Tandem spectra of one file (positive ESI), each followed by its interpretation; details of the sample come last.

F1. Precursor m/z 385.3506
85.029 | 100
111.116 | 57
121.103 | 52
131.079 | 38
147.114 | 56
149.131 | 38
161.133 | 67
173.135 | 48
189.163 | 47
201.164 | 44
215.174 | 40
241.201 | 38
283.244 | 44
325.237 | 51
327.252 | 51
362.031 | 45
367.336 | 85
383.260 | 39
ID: Small ions: 161.133 C12H17+, 111.116 C8H15+, 85.029 C4H5O2+. It comes off at 5.8 min.

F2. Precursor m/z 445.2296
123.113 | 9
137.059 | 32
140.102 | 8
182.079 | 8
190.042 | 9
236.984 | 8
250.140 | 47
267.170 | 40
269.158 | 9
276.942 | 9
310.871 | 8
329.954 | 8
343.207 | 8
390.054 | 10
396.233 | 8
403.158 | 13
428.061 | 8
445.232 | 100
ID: C24H33N2O6+; most likely C24H32N2O6 as [M+H]+. No structure assigned. A better scan would help confirm this. It comes off at 3.1 min.
Assigned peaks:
445.232: precursor
267.170: C14H23N2O3+
137.059: C8H9O2+
Possible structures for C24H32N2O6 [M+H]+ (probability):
JBIR-94, COc1cc(CCC(=O)NCCCCNC(=O)CCc2ccc(O)c(OC)c2)ccc1O: 0.35
none of these: 0.65

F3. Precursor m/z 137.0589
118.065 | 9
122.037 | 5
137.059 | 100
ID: Tentative composition C8H9O2+. A better scan would help confirm this. It comes off at 2.4 min.

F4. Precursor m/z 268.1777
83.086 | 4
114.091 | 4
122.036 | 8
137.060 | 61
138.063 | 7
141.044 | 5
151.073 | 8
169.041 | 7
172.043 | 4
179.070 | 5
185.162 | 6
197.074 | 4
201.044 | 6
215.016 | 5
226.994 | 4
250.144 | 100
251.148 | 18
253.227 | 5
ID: No confident match or formula. It comes off at 1.0 min.

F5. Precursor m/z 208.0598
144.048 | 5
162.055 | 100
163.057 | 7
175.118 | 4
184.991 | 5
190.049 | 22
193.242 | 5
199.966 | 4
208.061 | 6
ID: C10H10NO4+; most likely C10H9NO4 as [M+H]+. No structure assigned. A better scan would help confirm this. It comes off at 0.7 min.
Assigned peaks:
208.061: precursor
190.049: C10H8NO3+
162.055: C9H8NO2+

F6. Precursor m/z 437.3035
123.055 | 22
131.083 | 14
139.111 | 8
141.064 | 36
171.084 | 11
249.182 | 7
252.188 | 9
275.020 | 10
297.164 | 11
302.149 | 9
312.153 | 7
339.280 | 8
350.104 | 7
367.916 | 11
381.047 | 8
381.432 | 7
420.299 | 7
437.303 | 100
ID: Tentative composition C27H42NaO3+. This ion alone may not settle the call. It comes off at 4.3 min.

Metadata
Source: Homo sapiens
Mass spectrometer: impact
Material: feces
Clinical group: healthy
Extract: ethanol-water (9:1)
Time: day 18
Method: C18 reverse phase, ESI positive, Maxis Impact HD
Dataset: Malawi Legume Study
